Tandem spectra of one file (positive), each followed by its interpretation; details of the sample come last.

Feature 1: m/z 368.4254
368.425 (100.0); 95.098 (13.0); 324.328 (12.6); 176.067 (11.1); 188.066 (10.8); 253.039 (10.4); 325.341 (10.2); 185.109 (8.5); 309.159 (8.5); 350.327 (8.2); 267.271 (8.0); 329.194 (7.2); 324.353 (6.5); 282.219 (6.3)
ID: Tentative composition C25H54N+. This scan alone may not settle the call. Retention 10.5 min.

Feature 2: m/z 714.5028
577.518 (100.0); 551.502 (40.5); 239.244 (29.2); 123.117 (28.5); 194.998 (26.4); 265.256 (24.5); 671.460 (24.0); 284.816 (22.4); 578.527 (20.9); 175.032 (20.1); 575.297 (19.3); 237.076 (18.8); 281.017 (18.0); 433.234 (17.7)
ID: Tentatively the lipid PE 32:0 (C37H74NO8P, [M+Na]+). Another ion of the same compound would help confirm this. Confidence 0.62. Retention 10.7 min.
Annotated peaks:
- m/z 123.117 C9H15+
- m/z 237.076 C12H13O5+
- m/z 578.527 C33H73NO4P+ loss of C4HNaO4
- m/z 671.460 C35H69NaO8P+ loss of C2H5N

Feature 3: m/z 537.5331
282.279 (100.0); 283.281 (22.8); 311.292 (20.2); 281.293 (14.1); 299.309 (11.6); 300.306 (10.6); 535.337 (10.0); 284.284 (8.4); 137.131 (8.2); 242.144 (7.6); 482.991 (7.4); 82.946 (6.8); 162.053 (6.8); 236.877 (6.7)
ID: Tentative composition C34H69N2O2+. Confidence 0.58. Retention 10.7 min.
Ranked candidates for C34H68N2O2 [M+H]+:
- N-[2-(hexadecanoylamino)ethyl]hexadecanamide, CCCCCCCCCCCCCCCC(=O)NCCNC(=O)CCCCCCCCCCCCCCC, p=0.29
- none of these, p=0.71
Annotated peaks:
- m/z 137.131 C10H17+
- m/z 281.293 C18H37N2+
- m/z 282.279 C18H36NO+
- m/z 311.292 C20H39O2+

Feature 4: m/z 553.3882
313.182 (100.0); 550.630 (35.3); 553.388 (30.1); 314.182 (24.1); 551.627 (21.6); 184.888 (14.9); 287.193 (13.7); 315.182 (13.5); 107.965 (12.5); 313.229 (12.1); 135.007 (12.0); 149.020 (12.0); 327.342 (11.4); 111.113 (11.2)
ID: Tentative composition C33H54NaO5+. This scan alone may not settle the call. Retention 10.9 min.

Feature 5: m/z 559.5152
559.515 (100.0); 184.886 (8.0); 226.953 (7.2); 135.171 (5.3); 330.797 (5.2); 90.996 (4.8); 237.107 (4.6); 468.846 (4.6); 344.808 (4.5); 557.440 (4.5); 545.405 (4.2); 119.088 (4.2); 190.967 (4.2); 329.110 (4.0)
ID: Tentative composition C34H68N2NaO2+. Another ion of the same compound would help confirm this. Retention 11.0 min.

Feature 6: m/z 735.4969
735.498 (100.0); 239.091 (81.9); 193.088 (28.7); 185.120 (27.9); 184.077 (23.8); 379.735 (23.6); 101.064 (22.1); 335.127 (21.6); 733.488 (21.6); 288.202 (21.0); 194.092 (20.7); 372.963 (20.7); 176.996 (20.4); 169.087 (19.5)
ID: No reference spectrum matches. No formula scored well. Retention 11.0 min.

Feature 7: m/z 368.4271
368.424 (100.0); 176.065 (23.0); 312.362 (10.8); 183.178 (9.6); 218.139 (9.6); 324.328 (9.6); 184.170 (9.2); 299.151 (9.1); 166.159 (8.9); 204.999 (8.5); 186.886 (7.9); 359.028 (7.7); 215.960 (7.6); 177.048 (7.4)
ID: Tentative composition C25H54N+. This scan alone may not settle the call. Retention 11.2 min.

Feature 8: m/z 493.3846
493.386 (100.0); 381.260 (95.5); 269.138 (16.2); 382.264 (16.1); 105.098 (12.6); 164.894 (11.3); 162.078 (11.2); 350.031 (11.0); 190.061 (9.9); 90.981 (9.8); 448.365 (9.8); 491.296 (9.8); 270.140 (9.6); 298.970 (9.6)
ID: Tentative composition C28H54NaO5+. This scan alone may not settle the call. Retention 11.4 min.

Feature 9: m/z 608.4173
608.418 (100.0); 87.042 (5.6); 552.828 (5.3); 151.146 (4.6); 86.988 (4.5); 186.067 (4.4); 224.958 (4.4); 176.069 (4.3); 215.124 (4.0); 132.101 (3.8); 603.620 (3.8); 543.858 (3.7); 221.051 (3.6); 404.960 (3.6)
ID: Tentative composition C38H55N3NaO2+. Another ion of the same compound would help confirm this. Retention 11.8 min.

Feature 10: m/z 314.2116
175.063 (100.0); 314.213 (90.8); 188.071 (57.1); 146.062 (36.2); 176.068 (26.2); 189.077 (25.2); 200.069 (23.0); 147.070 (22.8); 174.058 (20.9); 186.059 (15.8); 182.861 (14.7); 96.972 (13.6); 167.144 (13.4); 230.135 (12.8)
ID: Likely formula C20H27NO2 ([M+H]+, ion C20H28NO2+). Retention 11.9 min.

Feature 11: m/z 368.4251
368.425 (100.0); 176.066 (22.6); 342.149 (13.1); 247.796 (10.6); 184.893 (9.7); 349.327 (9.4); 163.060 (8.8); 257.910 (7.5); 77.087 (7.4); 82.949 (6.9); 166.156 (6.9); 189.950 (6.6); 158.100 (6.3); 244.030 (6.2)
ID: Tentative composition C25H54N+. This scan alone may not settle the call. Retention 12.2 min.

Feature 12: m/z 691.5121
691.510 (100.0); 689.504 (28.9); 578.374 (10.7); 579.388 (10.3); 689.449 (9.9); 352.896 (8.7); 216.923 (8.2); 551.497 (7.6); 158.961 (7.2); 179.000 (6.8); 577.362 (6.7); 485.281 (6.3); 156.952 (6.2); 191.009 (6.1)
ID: Tentative composition C39H72NaO8+. Another ion of the same compound would help confirm this. Retention 12.4 min.

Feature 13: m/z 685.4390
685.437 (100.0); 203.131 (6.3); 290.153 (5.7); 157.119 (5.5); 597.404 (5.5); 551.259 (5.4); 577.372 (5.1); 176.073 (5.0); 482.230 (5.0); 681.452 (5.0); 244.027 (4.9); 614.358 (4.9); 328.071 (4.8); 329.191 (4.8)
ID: Tentative composition C42H63NaO4P+. Another ion of the same compound would help confirm this. Retention 12.9 min.

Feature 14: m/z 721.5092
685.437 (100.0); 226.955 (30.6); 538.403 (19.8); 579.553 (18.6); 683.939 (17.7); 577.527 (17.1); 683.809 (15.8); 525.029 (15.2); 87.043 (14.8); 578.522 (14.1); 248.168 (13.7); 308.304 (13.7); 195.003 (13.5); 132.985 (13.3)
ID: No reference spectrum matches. No formula scored well. Small ions: 87.043 C4H7O2+. Retention 12.9 min.

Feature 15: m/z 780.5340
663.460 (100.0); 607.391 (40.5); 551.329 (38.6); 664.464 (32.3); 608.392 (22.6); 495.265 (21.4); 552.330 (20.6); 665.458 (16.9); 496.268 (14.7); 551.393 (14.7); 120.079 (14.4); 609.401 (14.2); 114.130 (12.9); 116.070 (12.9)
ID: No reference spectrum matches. No formula scored well. Small ions: 116.070 C5H10NO2+. Retention 13.0 min.

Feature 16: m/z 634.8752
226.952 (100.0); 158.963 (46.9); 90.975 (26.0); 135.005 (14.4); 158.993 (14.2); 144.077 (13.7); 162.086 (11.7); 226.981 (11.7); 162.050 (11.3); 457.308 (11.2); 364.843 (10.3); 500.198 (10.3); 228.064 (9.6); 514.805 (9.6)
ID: Reads as inorganic or metal-containing ion. This scan alone may not settle the call. Confidence 0.78. Retention 13.2 min.

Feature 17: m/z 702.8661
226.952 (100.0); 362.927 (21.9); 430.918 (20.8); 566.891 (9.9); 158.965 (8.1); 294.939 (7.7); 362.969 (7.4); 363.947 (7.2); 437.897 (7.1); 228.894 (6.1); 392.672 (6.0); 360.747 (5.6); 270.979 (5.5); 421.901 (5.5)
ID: Reads as salt cluster ion (C10H6O16F6Na9+). This scan alone may not settle the call. Confidence 0.89. Retention 13.2 min.

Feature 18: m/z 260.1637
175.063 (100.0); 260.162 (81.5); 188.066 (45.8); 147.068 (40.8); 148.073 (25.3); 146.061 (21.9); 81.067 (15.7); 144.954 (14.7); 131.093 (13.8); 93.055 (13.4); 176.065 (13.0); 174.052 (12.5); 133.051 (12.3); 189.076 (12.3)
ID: Likely 2-heptyl-3-hydroxy-4(1H)-Quinolone, CCCCCCCc1nc2ccccc2c(O)c1O or a close isomer (C16H21NO2, [M+H]+). Retention 13.3 min.

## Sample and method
Species named by the depositors: Homo sapiens
Instrument: maXis
Preparation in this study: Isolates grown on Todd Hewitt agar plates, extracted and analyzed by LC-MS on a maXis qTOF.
Sample: material: clinical isolate from cystic fibrosis patient; medium: Todd Hewitt agar
Data set: CF Strains Todd Hewitt Agar
Keywords: Cystic fibrosis, bacterial isolates
